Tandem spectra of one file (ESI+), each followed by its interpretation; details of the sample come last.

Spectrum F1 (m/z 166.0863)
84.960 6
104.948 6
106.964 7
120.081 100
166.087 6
Ion C9H12NO2+, likely [M+H]+ of C9H11NO2; structure open. A better scan would help confirm this. It comes off at 4.3 min. CE 32.
Assigned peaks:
- 166.087 C9H12NO2+ precursor
- 120.081 C8H10N+

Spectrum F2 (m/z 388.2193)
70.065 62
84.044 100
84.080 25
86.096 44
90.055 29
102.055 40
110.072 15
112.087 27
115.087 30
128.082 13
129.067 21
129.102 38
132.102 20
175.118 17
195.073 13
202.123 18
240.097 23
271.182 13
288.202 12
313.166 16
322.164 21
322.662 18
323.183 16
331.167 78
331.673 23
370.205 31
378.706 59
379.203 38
Ion C16H30N5O6+, likely [M+H]+ of C16H29N5O6; structure open. A better scan would help confirm this. It comes off at 4.4 min. CE 32.
Assigned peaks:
- 322.164 C15H22N4O4+•
- 202.123 C13H16NO+
- 195.073 C4H11N4O5+
- 175.118 C6H15N4O2+
- 132.102 C6H14NO2+
- 129.102 C6H13N2O+
- 128.082 C5H10N3O+
- 115.087 C5H11N2O+
- 112.087 C5H10N3+
- 110.072 C5H8N3+
- 102.055 C4H8NO2+
- 90.055 C3H8NO2+
- 86.096 C5H12N+
- 84.080 C5H10N+
- 84.044 C4H6NO+
- 70.065 C4H8N+
Ranked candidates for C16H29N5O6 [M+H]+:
- Gln-Gln-Leu, CC(C)CC(NC(=O)C(CCC(N)=O)NC(=O)C(N)CCC(N)=O)C(=O)O: 0.25
- Gln-Gln-Ile, CCC(C)C(NC(=O)C(CCC(N)=O)NC(=O)C(N)CCC(N)=O)C(=O)O: 0.14
- something else: 0.61

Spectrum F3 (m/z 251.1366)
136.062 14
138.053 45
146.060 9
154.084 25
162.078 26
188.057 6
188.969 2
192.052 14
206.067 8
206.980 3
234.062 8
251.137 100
Ion C11H20N2NaO3+, likely [M+Na]+ of C11H20N2O3; structure open. A better scan would help confirm this. It comes off at 4.5 min. CE 32.
Assigned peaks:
- 251.137 C11H20N2NaO3+ precursor
- 154.084 C6H13NNaO2+
- 146.060 C9H8NO+
- 138.053 C5H9NNaO2+
Ranked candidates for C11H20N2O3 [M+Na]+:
- Leucylproline, CC(C)CC(N)C(=O)N1CCCC1C(=O)O: 0.09
- H-Ile-Pro-OH, CCC(C)C(N)C(=O)N1CCCC1C(=O)O: 0.08
- Pro-ile, CCC(C)C(NC(=O)C1CCCN1)C(=O)O: 0.06
- something else: 0.77

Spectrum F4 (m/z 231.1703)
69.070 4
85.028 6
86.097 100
Tentative composition C11H23N2O3+. A better scan would help confirm this. The spectrum may be mixed. It comes off at 4.3 min. CE 32.
Assigned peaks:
- 86.097 C5H12N+
- 85.028 C4H5O2+
- 69.070 C5H9+

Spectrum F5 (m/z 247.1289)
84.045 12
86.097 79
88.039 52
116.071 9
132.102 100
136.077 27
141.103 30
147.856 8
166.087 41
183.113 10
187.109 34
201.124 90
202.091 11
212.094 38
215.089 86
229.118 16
Ion C10H19N2O5+, likely [M+H]+ of C10H18N2O5; structure open. Likely class: Carboxylic acids and derivatives. It comes off at 4.3 min. CE 32.
Assigned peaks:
- 229.118 C10H17N2O4+
- 201.124 C9H17N2O3+
- 187.109 C8H15N2O3+
- 183.113 C9H15N2O2+
- 166.087 C9H12NO2+
- 141.103 C7H13N2O+
- 136.077 C8H10NO+
- 132.102 C6H14NO2+
- 116.071 C5H10NO2+
- 88.039 C3H6NO2+
- 86.097 C5H12N+
- 84.045 C4H6NO+
Ranked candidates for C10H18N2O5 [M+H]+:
- aspartylleucine, CC(C)CC(NC(=O)C(N)CC(=O)O)C(=O)O: 0.30
- Asp-Ile, CCC(C)C(NC(=O)C(N)CC(=O)O)C(=O)O: 0.23
- something else: 0.47

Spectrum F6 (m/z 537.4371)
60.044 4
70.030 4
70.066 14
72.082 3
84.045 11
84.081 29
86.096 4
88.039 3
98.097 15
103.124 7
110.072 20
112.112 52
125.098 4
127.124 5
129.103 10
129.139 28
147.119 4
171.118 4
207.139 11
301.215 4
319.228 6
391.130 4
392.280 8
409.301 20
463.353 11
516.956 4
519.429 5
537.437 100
Small ions: 129.139 C7H17N2+, 112.112 C7H14N+, 110.072 C5H8N3+, 98.097 C6H12N+, 88.039 C3H6NO2+, 86.096 C5H12N+, 84.081 C5H10N+, 84.045 C4H6NO+, 70.066 C4H8N+, 60.044 C2H6NO+. Ranked ion formulas (unconfirmed): C30H57N4O4+, score 0.30. It comes off at 4.3 min. CE 32.

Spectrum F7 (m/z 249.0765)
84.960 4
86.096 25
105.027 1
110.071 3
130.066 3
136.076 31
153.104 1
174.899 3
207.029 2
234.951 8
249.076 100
Small ions: 86.096 C5H12N+. It comes off at 4.3 min. CE 32.

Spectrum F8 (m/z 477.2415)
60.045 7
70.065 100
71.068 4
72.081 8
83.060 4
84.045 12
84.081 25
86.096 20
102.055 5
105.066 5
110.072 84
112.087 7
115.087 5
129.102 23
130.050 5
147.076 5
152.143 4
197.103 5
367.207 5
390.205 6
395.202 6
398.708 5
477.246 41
Small ions: 147.076 C5H11N2O3+, 130.050 C5H8NO3+, 129.102 C6H13N2O+, 115.087 C5H11N2O+, 112.087 C5H10N3+, 110.072 C5H8N3+, 105.066 C3H9N2O2+, 102.055 C4H8NO2+, 86.096 C5H12N+, 84.081 C5H10N+, 84.045 C4H6NO+, 72.081 C4H10N+, 70.065 C4H8N+, 60.045 C2H6NO+. The spectrum may be mixed. It comes off at 4.4 min. CE 32.

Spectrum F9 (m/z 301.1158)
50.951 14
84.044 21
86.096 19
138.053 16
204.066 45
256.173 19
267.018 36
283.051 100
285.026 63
Ion formula C14H18N2NaO4+; adduct and structure open. A better scan would help confirm this. The spectrum may be mixed. It comes off at 4.3 min. CE 32.

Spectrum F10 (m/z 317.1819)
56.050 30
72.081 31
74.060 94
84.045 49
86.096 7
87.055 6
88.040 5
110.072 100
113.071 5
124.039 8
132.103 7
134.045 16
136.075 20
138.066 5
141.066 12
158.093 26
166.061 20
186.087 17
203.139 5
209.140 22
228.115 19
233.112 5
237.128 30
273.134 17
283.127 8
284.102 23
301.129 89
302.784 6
Ion C13H25N4O5+, likely [M+H]+ of C13H24N4O5; structure open. A better scan would help confirm this. It comes off at 4.3 min. CE 32.
Assigned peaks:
- 209.140 C10H17N4O+
- 203.139 C9H19N2O3+
- 186.087 C7H12N3O3+
- 166.061 C7H8N3O2+
- 158.093 C6H12N3O2+
- 141.066 C6H9N2O2+
- 138.066 C6H8N3O+
- 136.075 C8H10NO+
- 134.045 C4H8NO4+
- 124.039 C6H6NO2+
- 113.071 C5H9N2O+
- 110.072 C5H8N3+
- 88.040 C3H6NO2+
- 87.055 C3H7N2O+
- 86.096 C5H12N+
- 84.045 C4H6NO+
- 74.060 C3H8NO+
- 72.081 C4H10N+
- 56.050 C3H6N+
Ranked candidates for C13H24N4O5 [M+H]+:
- Asn-Ala-Leu, CC(C)CC(NC(=O)C(C)NC(=O)C(N)CC(N)=O)C(=O)O: 0.17
- Asn-Ala-Ile, CCC(C)C(NC(=O)C(C)NC(=O)C(N)CC(N)=O)C(=O)O: 0.10
- something else: 0.73

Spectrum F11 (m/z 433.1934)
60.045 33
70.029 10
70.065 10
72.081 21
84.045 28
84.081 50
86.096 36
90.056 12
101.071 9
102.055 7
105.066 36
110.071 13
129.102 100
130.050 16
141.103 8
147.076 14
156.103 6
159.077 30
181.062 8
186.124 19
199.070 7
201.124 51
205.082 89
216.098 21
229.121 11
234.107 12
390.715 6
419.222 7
Ion C17H29N4O9+, likely [M+H]+ of C17H28N4O9; structure open. A better scan would help confirm this. The spectrum may be mixed. It comes off at 4.4 min. CE 32.
Assigned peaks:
- 229.121 C13H15N3O+•
- 216.098 C8H14N3O4+
- 205.082 C7H13N2O5+
- 201.124 C9H17N2O3+
- 186.124 C8H16N3O2+
- 181.062 C8H9N2O3+
- 159.077 C6H11N2O3+
- 156.103 C8H14NO2+
- 147.076 C5H11N2O3+
- 141.103 C7H13N2O+
- 130.050 C5H8NO3+
- 129.102 C6H13N2O+
- 110.071 C5H8N3+
- 105.066 C3H9N2O2+
- 102.055 C4H8NO2+
- 101.071 C4H9N2O+
- 90.056 C3H8NO2+
- 86.096 C5H12N+
- 84.081 C5H10N+
- 84.045 C4H6NO+
- 72.081 C4H10N+
- 70.065 C4H8N+
- 70.029 C3H4NO+
- 60.045 C2H6NO+

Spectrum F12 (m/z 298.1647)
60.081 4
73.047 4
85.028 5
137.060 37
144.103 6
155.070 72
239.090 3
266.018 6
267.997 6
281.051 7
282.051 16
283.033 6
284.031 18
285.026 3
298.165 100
Ion formula C15H24NO5+; adduct and structure open. A better scan would help confirm this. It comes off at 4.5 min. CE 32.
Assigned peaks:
- 298.165 C15H24NO5+ precursor
- 155.070 C8H11O3+
- 144.103 C7H14NO2+
- 137.060 C8H9O2+
- 85.028 C4H5O2+
- 60.081 C3H10N+

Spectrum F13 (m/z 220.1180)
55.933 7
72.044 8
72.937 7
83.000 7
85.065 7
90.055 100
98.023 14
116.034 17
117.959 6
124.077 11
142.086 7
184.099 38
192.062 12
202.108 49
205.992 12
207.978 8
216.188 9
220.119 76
Likely pantothenic acid, CC(C)(CO)C(O)C(=O)NCCC(=O)O (C9H17NO5, [M+H]+). It comes off at 4.2 min. CE 32.
Assigned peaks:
- 220.119 C9H18NO5+ precursor
- 202.108 C9H16NO4+
- 142.086 C7H12NO2+
- 124.077 C7H10NO+
- 116.034 C4H6NO3+ from *C(=O)NCCC(=O)O
- 98.023 C4H4NO2+
- 90.055 C3H8NO2+
- 85.065 C5H9O+
- 72.044 C3H6NO+
Ranked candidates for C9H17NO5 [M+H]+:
- pantothenic acid, CC(C)(CO)C(O)C(=O)NCCC(=O)O: 0.82
- something else: 0.18

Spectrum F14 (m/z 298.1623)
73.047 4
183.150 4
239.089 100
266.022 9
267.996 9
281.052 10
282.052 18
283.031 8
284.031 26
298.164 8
Tentative composition C13H25NNaO5+. It comes off at 4.3 min. CE 32.
Assigned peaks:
- 298.164 C13H25NNaO5+ precursor
- 239.089 C10H16NaO5+

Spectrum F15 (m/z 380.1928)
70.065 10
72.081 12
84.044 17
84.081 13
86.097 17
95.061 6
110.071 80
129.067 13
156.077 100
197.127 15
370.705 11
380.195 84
Tentative composition C17H26N5O5+. It comes off at 4.2 min. CE 32.
Assigned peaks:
- 380.195 C17H26N5O5+ precursor
- 197.127 C8H15N5O+•
- 156.077 C6H10N3O2+
- 110.071 C5H8N3+
- 95.061 C5H7N2+
- 86.097 C5H12N+
- 84.081 C5H10N+
- 84.044 C4H6NO+
- 72.081 C4H10N+
- 70.065 C4H8N+

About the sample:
Instrument: Thermo Q Exactive HF-X Orbitrap
Sample: run type: pooled QC; material: Seminal plasma; chromatography: Reversed phase; Acquity UPLC HSS T3 C18 (100 x 2.1mm, 1.8um)
Project: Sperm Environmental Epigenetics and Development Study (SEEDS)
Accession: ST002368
